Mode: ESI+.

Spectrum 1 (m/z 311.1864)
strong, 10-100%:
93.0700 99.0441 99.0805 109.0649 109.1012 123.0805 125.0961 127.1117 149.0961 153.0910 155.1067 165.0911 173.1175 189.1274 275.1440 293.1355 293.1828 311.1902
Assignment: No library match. Candidate ion formulas, none certain: C17H27O5+ (86% of fragment height). By mass alone: 109.1012 C8H13+, 93.0700 C7H9+. RT 124 s.

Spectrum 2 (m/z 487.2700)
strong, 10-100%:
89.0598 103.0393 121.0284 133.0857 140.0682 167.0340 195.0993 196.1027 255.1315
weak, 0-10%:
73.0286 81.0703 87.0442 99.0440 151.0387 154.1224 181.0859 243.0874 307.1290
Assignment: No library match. No formula scored well. By mass alone: 103.0393 C4H7O3+, 89.0598 C4H9O2+, 87.0442 C4H7O2+. Often a marker: 89.0598 (polyethylene glycol unit); isomers are possible. RT 116 s.

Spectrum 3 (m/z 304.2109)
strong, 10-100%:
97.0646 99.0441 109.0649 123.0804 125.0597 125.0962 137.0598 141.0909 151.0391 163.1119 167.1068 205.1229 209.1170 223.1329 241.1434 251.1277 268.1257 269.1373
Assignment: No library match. No formula scored well. RT 118 s.

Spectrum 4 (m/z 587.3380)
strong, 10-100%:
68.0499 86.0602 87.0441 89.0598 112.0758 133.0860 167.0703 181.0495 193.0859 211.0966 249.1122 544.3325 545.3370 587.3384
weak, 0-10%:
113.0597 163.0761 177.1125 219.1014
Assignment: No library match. No formula scored well. Mass differences fit HNCO to 544.3325. By mass alone: 89.0598 C4H9O2+, 87.0441 C4H7O2+, 86.0602 C4H8NO+, 68.0499 C4H6N+. Often a marker: 89.0598 (polyethylene glycol unit); isomers are possible. RT 119 s.

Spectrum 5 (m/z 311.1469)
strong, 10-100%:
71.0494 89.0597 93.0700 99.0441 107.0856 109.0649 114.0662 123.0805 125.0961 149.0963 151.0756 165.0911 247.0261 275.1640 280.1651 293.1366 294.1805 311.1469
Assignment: Likely formula C14H24O6 ([M+Na]+, ion C14H24NaO6+). A better scan would help confirm this. Confidence 0.89. RT 121 s.
Structure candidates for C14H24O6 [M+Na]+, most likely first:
- 3,10-dihydroxy-4,9-dimethyldodec-6-enedioic acid, CC(CC=CCC(C)C(O)CC(=O)O)C(O)CC(=O)O, p=24%
- other, p=76%
Assigned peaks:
- m/z 71.0494 C4H7O+
- m/z 89.0597 C4H9O2+
- m/z 93.0700 C7H9+
- m/z 99.0441 C5H7O2+
- m/z 107.0856 C8H11+
- m/z 109.0649 C7H9O+
- m/z 123.0805 C8H11O+
- m/z 125.0961 C8H13O+
- m/z 149.0963 C10H13O+
- m/z 151.0756 C9H11O2+
- m/z 165.0911 C10H13O2+
- m/z 293.1366 C14H22NaO5+
- m/z 311.1469 precursor

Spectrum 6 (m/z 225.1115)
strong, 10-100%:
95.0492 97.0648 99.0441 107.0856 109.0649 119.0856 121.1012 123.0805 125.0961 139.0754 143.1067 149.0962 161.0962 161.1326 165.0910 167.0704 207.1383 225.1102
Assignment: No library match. No formula scored well. Mass differences fit C2H4O2 to 165.0910, CH2O2 + H2O to 161.0962. By mass alone: 121.1012 C9H13+, 119.0856 C9H11+, 107.0856 C8H11+. RT 116 s.

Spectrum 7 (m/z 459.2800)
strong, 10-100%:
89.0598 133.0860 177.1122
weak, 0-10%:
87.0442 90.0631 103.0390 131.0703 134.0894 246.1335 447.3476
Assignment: Likely decaethylene glycol, OCCOCCOCCOCCOCCOCCOCCOCCOCCOCCO (C20H42O11, [M+H]+). Class: Organooxygen compounds. Confidence 0.77. RT 117 s.
Structure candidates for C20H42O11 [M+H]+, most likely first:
- decaethylene glycol, OCCOCCOCCOCCOCCOCCOCCOCCOCCOCCO, p=77%
- other, p=23%
Assigned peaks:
- m/z 87.0442 C4H7O2+
- m/z 89.0598 C4H9O2+ from *CCOCCO
- m/z 103.0390 C4H7O3+
- m/z 133.0860 C6H13O3+ from *CCOCCOCCO
- m/z 177.1122 C8H17O4+ from *CCOCCOCCOCCO

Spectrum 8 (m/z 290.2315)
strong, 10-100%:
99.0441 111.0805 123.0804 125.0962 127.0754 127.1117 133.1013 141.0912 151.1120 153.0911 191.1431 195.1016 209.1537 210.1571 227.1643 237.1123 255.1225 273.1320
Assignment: Ion formula probably C15H32NO4+. Confidence 0.61. RT 119 s.
Assigned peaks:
- m/z 99.0441 C5H7O2+
- m/z 111.0805 C7H11O+
- m/z 123.0804 C8H11O+
- m/z 125.0962 C8H13O+
- m/z 127.0754 C7H11O2+
- m/z 127.1117 C8H15O+
- m/z 133.1013 C10H13+
- m/z 141.0912 C8H13O2+
- m/z 151.1120 C10H15O+
- m/z 153.0911 C9H13O2+
- m/z 191.1431 C13H19O+
- m/z 209.1537 C13H21O2+
- m/z 227.1643 C13H23O3+

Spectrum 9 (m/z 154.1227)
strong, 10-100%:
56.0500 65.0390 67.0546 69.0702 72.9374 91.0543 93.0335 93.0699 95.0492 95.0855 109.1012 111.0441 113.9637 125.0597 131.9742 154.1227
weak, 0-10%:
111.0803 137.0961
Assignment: Composition C9H16NO+; not identified further. RT 115 s.

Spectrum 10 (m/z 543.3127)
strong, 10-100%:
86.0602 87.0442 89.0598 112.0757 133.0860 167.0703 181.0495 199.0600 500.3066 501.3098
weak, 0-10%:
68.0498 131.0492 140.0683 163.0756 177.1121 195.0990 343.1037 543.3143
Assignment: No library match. Candidate ion formulas, none certain: C27H47N2O7S+ (94% of fragment height). Mass differences fit HNCO to 500.3066. By mass alone: 89.0598 C4H9O2+, 87.0442 C4H7O2+, 86.0602 C4H8NO+, 68.0498 C4H6N+. Often a marker: 89.0598 (polyethylene glycol unit); isomers are possible. RT 115 s.

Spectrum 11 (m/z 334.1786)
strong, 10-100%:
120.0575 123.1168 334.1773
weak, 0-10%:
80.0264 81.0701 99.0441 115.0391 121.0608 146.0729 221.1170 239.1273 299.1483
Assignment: Likely formula C16H28ClNO4 ([M+H]+, ion C16H29ClNO4+). A better scan would help confirm this. Confidence 0.71. RT 118 s.
Assigned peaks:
- m/z 81.0701 C6H9+
- m/z 120.0575 C5H11ClN+
- m/z 123.1168 C9H15+
- m/z 334.1773 precursor

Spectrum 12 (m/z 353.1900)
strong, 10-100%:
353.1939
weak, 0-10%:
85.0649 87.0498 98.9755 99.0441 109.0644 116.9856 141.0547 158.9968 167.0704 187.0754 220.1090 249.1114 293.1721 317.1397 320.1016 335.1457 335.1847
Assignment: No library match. No formula scored well. RT 120 s.

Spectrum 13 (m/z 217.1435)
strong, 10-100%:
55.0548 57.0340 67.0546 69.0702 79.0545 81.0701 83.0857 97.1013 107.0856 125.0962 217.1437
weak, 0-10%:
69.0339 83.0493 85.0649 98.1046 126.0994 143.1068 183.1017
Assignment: Tentatively the lipid MG 8:0;O (C11H22O5, [M+H-H2O]+). Confidence 0.78. RT 119 s.
Assigned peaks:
- m/z 55.0548 C4H7+
- m/z 57.0340 C3H5O+
- m/z 67.0546 C5H7+
- m/z 69.0339 C4H5O+
- m/z 69.0702 C5H9+
- m/z 79.0545 C6H7+
- m/z 81.0701 C6H9+
- m/z 83.0493 C5H7O+
- m/z 83.0857 C6H11+
- m/z 85.0649 C5H9O+
- m/z 97.1013 C7H13+
- m/z 107.0856 C8H11+
- m/z 125.0962 C8H13O+
- m/z 143.1068 C8H15O2+
- m/z 183.1017 C10H15O3+
- m/z 217.1437 precursor

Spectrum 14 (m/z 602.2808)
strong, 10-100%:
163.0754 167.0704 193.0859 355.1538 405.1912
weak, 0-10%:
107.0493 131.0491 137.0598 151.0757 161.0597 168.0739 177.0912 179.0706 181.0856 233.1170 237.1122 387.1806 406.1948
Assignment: [M+NH4]+ of C28H40O13; a weak lead is COc1cc(CC(CO)C(COC2OC(CO)C(O)C(O)C2O)Cc2cc(OC)c(O)c(OC)c2)cc(OC)c1O or something close to it. Class: Lignan glycosides. Confidence 0.51. RT 124 s.
Structure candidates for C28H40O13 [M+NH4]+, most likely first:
- COc1cc(CC(CO)C(COC2OC(CO)C(O)C(O)C2O)Cc2cc(OC)c(O)c(OC)c2)cc(OC)c1O, p=23%
- COCC(Cc1cc(OC)c(O)c(OC)c1)C(COC1OC(CO)C(O)C(O)C1O)Cc1cc(O)c(O)c(OC)c1, p=4%
- COc1cc(CC(CO)C(CO)Cc2cc(OC)c(OC3OC(CO)C(O)C(O)C3O)c(OC)c2)cc(OC)c1O, p=3%
- other, p=70%
Assigned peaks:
- m/z 131.0491 C9H7O+
- m/z 151.0757 C9H11O2+
- m/z 161.0597 C10H9O2+
- m/z 163.0754 C10H11O2+
- m/z 167.0704 C9H11O3+
- m/z 179.0706 C10H11O3+
- m/z 181.0856 C10H13O3+
- m/z 193.0859 C11H13O3+
- m/z 233.1170 C14H17O3+
- m/z 237.1122 C13H17O4+
- m/z 405.1912 C22H29O7+

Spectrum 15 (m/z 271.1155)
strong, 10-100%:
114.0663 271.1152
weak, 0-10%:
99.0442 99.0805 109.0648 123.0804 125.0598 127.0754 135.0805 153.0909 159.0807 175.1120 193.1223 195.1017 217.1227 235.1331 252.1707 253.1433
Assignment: Ion formula probably C11H20NaO6+. This spectrum alone may not be enough to confirm it. Confidence 0.56. RT 117 s.
Assigned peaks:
- m/z 99.0442 C5H7O2+
- m/z 99.0805 C6H11O+
- m/z 109.0648 C7H9O+
- m/z 123.0804 C8H11O+
- m/z 125.0598 C7H9O2+
- m/z 127.0754 C7H11O2+
- m/z 135.0805 C9H11O+
- m/z 153.0909 C9H13O2+
- m/z 195.1017 C11H15O3+
- m/z 271.1152 precursor

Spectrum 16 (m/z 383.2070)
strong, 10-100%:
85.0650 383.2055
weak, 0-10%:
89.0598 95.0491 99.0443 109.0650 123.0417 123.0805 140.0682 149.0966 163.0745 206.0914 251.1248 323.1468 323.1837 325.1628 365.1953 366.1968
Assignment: Ion formula probably C18H32NaO7+. A better scan would help confirm this. Confidence 0.57. RT 123 s.
Assigned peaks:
- m/z 85.0650 C5H9O+
- m/z 89.0598 C4H9O2+
- m/z 95.0491 C6H7O+
- m/z 99.0443 C5H7O2+
- m/z 109.0650 C7H9O+
- m/z 123.0417 C5H8NaO2+
- m/z 123.0805 C8H11O+
- m/z 149.0966 C10H13O+
- m/z 163.0745 C10H11O2+
- m/z 251.1248 C12H20NaO4+
- m/z 323.1468 C15H24NaO6+
- m/z 323.1837 C16H28NaO5+
- m/z 365.1953 C18H30NaO6+
- m/z 383.2055 precursor

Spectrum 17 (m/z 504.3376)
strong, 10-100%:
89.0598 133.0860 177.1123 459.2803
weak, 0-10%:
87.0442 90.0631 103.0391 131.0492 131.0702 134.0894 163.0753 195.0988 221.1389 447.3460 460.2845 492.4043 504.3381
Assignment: Tentatively CCOCCOCCOCCOCCOCCOCCOCCOCCOCCOCCO (C22H46O11, [M+NH4]+). Class: Organooxygen compounds. Confidence 0.63. RT 117 s.
Structure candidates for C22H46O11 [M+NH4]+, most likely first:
- CCOCCOCCOCCOCCOCCOCCOCCOCCOCCOCCO, p=63%
- OCCOCCOCCOCCOCCCCOCCOCCOCCOCCOCCO, p=3%
- other, p=34%
Assigned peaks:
- m/z 87.0442 C4H7O2+
- m/z 89.0598 C4H9O2+
- m/z 103.0391 C4H7O3+
- m/z 131.0492 C9H7O+
- m/z 133.0860 C6H13O3+
- m/z 177.1123 C8H17O4+
- m/z 221.1389 C10H21O5+
- m/z 459.2803 C20H43O11+
- m/z 504.3381 precursor

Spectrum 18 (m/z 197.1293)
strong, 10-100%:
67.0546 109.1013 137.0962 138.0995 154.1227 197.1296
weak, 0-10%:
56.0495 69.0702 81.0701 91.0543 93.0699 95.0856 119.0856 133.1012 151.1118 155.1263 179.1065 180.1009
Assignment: Likely formula C10H16N2O2 ([M+H]+, ion C10H17N2O2+). A better scan would help confirm this. Confidence 0.70. RT 116 s.
Assigned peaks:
- m/z 56.0495 C3H6N+
- m/z 67.0546 C5H7+
- m/z 69.0702 C5H9+
- m/z 81.0701 C6H9+
- m/z 93.0699 C7H9+
- m/z 95.0856 C7H11+
- m/z 109.1013 C8H13+
- m/z 119.0856 C9H11+
- m/z 137.0962 C9H13O+
- m/z 154.1227 C9H16NO+
- m/z 197.1296 precursor

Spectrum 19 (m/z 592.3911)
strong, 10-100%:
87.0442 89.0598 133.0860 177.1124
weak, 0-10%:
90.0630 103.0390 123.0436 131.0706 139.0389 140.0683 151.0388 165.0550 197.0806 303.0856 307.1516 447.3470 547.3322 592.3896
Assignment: Likely formula C26H54O13 ([M+NH4]+, ion C26H58NO13+). Class: Organooxygen compounds. Confidence 0.75. RT 124 s.
Structure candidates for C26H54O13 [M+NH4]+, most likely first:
- CCOCCOCCOCCOCCOCCOCCOCCOCCOCCOCCOCCOCCO, p=43%
- OCCOCCOCCOCCOCCOCCCCOCCOCCOCCOCCOCCOCCO, p=5%
- other, p=52%
Assigned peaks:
- m/z 87.0442 C4H7O2+
- m/z 89.0598 C4H9O2+
- m/z 103.0390 C4H7O3+
- m/z 123.0436 C7H7O2+
- m/z 131.0706 C6H11O3+
- m/z 133.0860 C6H13O3+
- m/z 139.0389 C7H7O3+
- m/z 151.0388 C8H7O3+
- m/z 177.1124 C8H17O4+
- m/z 197.0806 C10H13O4+
- m/z 547.3322 C24H51O13+
- m/z 592.3896 precursor

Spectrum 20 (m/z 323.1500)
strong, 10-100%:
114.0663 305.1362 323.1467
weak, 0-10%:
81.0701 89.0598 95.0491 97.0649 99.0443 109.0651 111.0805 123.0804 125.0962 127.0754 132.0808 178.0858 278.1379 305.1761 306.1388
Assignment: Ion formula probably C17H23O6+. A better scan would help confirm this. RT 123 s.

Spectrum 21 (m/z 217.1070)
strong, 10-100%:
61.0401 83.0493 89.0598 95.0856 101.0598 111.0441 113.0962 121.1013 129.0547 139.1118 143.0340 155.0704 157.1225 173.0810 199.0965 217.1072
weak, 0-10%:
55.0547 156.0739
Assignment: Tentatively Lactone G (AA-DEG), O=C1CCCCC(=O)OCCOCCO1 (C10H16O5, [M+H]+). Confidence 0.59. RT 125 s.
Structure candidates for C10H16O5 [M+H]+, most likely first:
- Lactone G (AA-DEG), O=C1CCCCC(=O)OCCOCCO1, p=59%
- other, p=41%
Assigned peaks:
- m/z 55.0547 C4H7+
- m/z 83.0493 C5H7O+
- m/z 89.0598 C4H9O2+
- m/z 95.0856 C7H11+
- m/z 101.0598 C5H9O2+
- m/z 111.0441 C6H7O2+
- m/z 113.0962 C7H13O+
- m/z 121.1013 C9H13+
- m/z 129.0547 C6H9O3+
- m/z 139.1118 C9H15O+
- m/z 143.0340 C6H7O4+
- m/z 155.0704 C8H11O3+
- m/z 173.0810 C8H13O4+
- m/z 199.0965 C10H15O4+
- m/z 217.1072 precursor

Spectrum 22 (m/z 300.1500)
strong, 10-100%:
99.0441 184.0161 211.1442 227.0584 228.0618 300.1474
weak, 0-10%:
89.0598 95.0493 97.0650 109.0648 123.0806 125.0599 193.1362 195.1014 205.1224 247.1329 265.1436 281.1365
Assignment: Likely Metoclopramide, CCN(CC)CCNC(=O)c1cc(Cl)c(N)cc1OC (C14H22ClN3O2, [M+H]+). Confidence 0.79. RT 118 s.
Structure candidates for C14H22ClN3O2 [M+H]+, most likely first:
- Metoclopramide, CCN(CC)CCNC(=O)c1cc(Cl)c(N)cc1OC, p=79%
- other, p=21%
Assigned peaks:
- m/z 95.0493 C6H7O+
- m/z 97.0650 C6H9O+
- m/z 99.0441 C5H7O2+
- m/z 109.0648 C7H9O+
- m/z 123.0806 C8H11O+
- m/z 125.0599 C7H9O2+
- m/z 184.0161 C8H7ClNO2+ from *C(=O)c1cc(Cl)c(N)cc1OC
- m/z 205.1224 C13H17O2+
- m/z 211.1442 C11H19N2O2+
- m/z 227.0584 C10H12ClN2O2+ from *CCNC(=O)c1cc(Cl)c(N)cc1OC
- m/z 300.1474 precursor

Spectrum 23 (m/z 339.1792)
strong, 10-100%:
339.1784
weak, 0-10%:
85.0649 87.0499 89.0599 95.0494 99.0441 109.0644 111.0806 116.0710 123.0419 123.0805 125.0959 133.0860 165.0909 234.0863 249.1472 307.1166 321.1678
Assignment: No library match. No formula scored well. Mass differences fit H2O to 321.1678. By mass alone: 116.0710 C5H10NO2+, 89.0599 C4H9O2+. Often a marker: 89.0599 (polyethylene glycol unit); isomers are possible. RT 124 s.

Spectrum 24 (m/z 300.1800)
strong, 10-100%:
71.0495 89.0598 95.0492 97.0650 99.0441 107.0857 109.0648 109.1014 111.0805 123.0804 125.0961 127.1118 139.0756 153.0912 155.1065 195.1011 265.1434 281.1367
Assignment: Ion formula probably C15H26NO5+. Confidence 0.89. RT 123 s.
Assigned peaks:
- m/z 71.0495 C4H7O+
- m/z 89.0598 C4H9O2+
- m/z 95.0492 C6H7O+
- m/z 97.0650 C6H9O+
- m/z 99.0441 C5H7O2+
- m/z 107.0857 C8H11+
- m/z 109.0648 C7H9O+
- m/z 109.1014 C8H13+
- m/z 111.0805 C7H11O+
- m/z 123.0804 C8H11O+
- m/z 125.0961 C8H13O+
- m/z 127.1118 C8H15O+
- m/z 139.0756 C8H11O2+
- m/z 153.0912 C9H13O2+
- m/z 155.1065 C9H15O2+
- m/z 195.1011 C11H15O3+
- m/z 265.1434 C15H21O4+

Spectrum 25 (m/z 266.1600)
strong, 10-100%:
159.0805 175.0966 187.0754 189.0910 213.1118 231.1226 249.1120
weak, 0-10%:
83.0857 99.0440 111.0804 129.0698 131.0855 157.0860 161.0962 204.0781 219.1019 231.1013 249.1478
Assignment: Composition C11H24NO6+; not identified further. Some main peaks are unassigned, so the spectrum may be mixed. RT 118 s.

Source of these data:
Source: Homo sapiens
MS platform: Q Exactive
Material: feces
Method: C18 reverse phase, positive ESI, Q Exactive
Time: day 1
Extract: ethanol-water (9:1)
Tags: SEED, untargeted metabolomics, fecal
Accession: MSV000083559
